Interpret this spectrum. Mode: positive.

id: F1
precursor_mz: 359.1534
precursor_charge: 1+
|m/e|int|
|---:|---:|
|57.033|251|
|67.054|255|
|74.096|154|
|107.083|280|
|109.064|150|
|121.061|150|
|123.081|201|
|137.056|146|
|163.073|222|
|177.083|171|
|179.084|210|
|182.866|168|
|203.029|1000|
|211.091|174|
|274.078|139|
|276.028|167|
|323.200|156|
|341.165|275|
Low-mass fragments fit 74.096 C4H12N+, 67.054 C5H7+, 57.033 C3H5O+.

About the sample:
Organism: Homo sapiens
MS platform: 6545 Q-TOF LC/MS
Study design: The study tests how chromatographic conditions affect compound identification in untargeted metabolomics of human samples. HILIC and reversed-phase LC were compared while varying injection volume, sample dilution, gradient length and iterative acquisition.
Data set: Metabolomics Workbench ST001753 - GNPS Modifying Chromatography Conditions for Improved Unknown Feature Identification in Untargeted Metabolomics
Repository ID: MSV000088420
